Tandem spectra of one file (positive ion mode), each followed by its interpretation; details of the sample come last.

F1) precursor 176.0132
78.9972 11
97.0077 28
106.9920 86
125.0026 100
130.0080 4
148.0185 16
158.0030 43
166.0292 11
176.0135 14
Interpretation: Precursor loses H2O to 158.0030, CO to 148.0185. No confident formula. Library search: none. Retention 0.5 min.

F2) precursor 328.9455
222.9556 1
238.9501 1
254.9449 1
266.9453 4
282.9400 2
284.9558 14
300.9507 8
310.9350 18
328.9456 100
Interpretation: Likely inorganic or metal-containing ion. Retention 0.6 min.

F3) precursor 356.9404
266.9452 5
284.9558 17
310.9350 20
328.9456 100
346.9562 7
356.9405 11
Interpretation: Likely inorganic or metal-containing ion. Retention 0.6 min.

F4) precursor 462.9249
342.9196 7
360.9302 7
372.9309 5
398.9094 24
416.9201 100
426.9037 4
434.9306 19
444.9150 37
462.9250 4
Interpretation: Likely inorganic or metal-containing ion. Retention 0.6 min.

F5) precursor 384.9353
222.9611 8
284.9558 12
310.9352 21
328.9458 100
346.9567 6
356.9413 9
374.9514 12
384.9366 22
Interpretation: Likely inorganic or metal-containing ion. Retention 0.6 min.

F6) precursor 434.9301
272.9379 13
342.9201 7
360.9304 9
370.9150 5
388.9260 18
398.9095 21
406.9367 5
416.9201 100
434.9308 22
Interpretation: Likely inorganic or metal-containing ion. Retention 0.6 min.

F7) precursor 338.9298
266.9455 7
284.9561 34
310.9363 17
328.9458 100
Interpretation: Likely inorganic or metal-containing ion. Retention 0.6 min.

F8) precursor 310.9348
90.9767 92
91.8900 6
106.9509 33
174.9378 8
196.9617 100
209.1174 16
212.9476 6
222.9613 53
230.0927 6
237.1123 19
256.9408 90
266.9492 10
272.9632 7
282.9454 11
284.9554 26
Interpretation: Likely inorganic or metal-containing ion. Retention 0.6 min.

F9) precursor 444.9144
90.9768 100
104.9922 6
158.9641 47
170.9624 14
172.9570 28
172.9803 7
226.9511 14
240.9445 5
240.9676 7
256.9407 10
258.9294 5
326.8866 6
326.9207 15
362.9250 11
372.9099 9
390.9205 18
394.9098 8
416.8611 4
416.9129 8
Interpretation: Likely inorganic or metal-containing ion. Retention 0.6 min.

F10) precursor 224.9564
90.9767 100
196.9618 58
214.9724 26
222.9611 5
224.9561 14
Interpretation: Likely inorganic or metal-containing ion. Retention 0.6 min.

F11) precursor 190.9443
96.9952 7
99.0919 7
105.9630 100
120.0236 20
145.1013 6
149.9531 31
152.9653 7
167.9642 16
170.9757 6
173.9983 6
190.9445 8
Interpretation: Likely inorganic or metal-containing ion. Retention 0.6 min.

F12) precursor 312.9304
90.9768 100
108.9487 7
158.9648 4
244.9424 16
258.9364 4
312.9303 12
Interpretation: Likely inorganic or metal-containing ion. Retention 0.6 min.

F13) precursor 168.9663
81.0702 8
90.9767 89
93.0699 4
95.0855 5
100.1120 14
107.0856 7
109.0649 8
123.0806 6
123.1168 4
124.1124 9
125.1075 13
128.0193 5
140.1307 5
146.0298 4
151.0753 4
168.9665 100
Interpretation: No confident formula. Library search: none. Retention 0.6 min.

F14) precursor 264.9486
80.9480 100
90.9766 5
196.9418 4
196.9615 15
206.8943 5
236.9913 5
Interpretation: Likely inorganic or metal-containing ion. Retention 0.6 min.

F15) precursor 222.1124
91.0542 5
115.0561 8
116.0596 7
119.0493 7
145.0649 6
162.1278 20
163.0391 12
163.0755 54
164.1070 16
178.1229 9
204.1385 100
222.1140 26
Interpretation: Precursor loses C3H9N to 163.0391. Fragment formulas: 164.1070 C10H14NO+, 163.0755 C10H11O2+, 163.0391 C9H7O3+. Ion formula C12H16NO3+; adduct and structure open. Retention 0.7 min.

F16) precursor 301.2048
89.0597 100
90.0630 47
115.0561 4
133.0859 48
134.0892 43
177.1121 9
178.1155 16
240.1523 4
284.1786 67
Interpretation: Precursor loses NH3 to 284.1786. Small ions: 89.0597 C4H9O2+. Often a marker: 89.0597 (polyethylene glycol unit); isomers are possible. No confident formula. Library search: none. Retention 0.7 min.

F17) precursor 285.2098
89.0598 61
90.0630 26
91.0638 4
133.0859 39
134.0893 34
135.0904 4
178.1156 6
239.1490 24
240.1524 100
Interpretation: Precursor loses C2H7N to 240.1524. Best ion formula, uncertain: C12H30NO6+. The selected precursor is its M+1 isotope peak. Retention 0.7 min.

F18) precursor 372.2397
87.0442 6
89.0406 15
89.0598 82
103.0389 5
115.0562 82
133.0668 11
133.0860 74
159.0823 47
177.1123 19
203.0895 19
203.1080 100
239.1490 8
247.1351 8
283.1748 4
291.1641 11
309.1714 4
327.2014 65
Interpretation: Small ions: 103.0389 C4H7O3+, 89.0598 C4H9O2+, 87.0442 C4H7O2+. Often a marker: 89.0598 (polyethylene glycol unit); isomers are possible. No confident formula. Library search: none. Retention 0.7 min.

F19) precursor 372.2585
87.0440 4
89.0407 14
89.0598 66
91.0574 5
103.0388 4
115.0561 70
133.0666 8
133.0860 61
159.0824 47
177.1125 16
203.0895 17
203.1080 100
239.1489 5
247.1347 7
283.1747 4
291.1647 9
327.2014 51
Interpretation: Precursor loses C2H7N to 327.2014. Small ions: 89.0598 C4H9O2+. Often a marker: 89.0598 (polyethylene glycol unit); isomers are possible. No confident formula. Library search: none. Retention 0.7 min.

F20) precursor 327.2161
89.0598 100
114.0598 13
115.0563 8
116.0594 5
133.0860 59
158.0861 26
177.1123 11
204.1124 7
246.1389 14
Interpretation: Small ions: 89.0598 C4H9O2+. Often a marker: 89.0598 (polyethylene glycol unit); isomers are possible. Tentative formulas, best first: C18H31O5+ (score 0.10, explains 38%). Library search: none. Retention 0.7 min.

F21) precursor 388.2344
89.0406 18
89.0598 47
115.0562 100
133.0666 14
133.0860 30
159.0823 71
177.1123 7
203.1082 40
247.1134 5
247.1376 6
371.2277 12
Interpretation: Small ions: 89.0598 C4H9O2+. Often a marker: 89.0598 (polyethylene glycol unit); isomers are possible. No confident formula. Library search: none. Retention 0.8 min.

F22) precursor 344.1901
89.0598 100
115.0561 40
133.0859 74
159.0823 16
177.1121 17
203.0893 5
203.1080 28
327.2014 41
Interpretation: Small ions: 89.0598 C4H9O2+. Often a marker: 89.0598 (polyethylene glycol unit); isomers are possible. No confident formula. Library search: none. Retention 0.8 min.

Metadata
Source given for the study: Ocean Environmental Samples
Instrument: Q Exactive
Method: Q Exactive LC-MS
Data set: 220420 PlumesBlooms EnvMetabOrbi
